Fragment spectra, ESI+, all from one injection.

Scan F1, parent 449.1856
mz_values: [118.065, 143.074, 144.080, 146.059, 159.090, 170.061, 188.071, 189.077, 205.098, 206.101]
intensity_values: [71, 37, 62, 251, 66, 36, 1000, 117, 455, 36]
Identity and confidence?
Low-mass fragments fit 144.080 C10H10N+, 118.065 C8H8N+. Eluted at 0.9 min.

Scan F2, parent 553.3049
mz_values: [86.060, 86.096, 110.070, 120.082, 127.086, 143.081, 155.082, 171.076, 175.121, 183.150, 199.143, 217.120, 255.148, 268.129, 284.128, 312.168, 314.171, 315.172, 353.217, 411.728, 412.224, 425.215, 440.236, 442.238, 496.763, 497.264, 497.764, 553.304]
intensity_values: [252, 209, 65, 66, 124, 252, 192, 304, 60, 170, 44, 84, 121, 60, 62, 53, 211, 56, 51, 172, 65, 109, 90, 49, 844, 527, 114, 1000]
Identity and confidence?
Low-mass fragments fit 127.086 C6H11N2O+, 110.070 C5H8N3+, 86.096 C5H12N+, 86.060 C4H8NO+. Eluted at 2.3 min.

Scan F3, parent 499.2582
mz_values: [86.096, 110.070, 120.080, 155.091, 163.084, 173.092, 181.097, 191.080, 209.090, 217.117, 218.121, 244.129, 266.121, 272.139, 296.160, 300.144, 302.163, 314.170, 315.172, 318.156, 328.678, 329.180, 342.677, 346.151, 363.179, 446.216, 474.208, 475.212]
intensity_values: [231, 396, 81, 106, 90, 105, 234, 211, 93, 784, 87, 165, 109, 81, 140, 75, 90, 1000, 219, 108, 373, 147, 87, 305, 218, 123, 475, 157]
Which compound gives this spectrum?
Low-mass fragments fit 110.070 C5H8N3+, 86.096 C5H12N+. Eluted at 2.4 min.

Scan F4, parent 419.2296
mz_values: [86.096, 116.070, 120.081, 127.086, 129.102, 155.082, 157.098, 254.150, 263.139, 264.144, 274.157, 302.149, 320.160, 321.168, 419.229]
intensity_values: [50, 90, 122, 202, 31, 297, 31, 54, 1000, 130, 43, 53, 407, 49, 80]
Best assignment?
Ion C21H31N4O5+, likely [M+H]+ of C21H30N4O5; structure open. Eluted at 2.5 min.

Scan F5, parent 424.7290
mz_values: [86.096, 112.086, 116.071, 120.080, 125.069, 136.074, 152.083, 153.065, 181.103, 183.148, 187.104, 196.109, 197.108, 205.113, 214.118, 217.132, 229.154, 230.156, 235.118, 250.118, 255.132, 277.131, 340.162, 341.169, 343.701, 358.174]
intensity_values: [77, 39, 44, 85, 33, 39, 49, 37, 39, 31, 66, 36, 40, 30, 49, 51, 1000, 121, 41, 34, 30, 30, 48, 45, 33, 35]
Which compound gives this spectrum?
Low-mass fragments fit 86.096 C5H12N+. Eluted at 2.6 min.

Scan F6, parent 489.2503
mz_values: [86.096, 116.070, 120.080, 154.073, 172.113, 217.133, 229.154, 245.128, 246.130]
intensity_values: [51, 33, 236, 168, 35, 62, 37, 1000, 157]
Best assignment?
The ion is C28H33N4O4+. Eluted at 2.6 min.

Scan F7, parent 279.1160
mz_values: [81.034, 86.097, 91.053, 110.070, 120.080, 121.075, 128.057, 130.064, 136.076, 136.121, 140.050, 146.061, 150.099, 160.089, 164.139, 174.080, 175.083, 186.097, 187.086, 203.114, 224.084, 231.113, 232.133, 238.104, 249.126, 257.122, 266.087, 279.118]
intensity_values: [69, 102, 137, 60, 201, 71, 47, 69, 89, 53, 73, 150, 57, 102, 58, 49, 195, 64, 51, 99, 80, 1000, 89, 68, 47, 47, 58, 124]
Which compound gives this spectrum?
Low-mass fragments fit 130.064 C9H8N+, 121.075 C7H9N2+, 110.070 C5H8N3+, 91.053 C7H7+. Eluted at 2.7 min.

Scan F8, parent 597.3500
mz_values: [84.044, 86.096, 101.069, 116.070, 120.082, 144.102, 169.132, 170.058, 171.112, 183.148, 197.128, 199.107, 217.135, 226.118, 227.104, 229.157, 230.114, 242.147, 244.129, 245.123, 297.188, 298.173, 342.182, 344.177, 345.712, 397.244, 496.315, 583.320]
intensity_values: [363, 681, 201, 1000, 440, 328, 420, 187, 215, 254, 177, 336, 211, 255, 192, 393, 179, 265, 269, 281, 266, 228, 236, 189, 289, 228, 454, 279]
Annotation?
Low-mass fragments fit 116.070 C5H10NO2+, 86.096 C5H12N+, 84.044 C4H6NO+. Eluted at 2.9 min.

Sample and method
Source given for the study: Homo sapiens
Mass spectrometer: maXis
Extract: SPE, 100% methanol elution
Medium: brain heart infusion broth
Method: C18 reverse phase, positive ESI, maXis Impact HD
Strain: Lactobacillus gasseri EX336960VC13
Material: culture supernatant
Setting: anaerobic
Dataset: HMP cultures full set
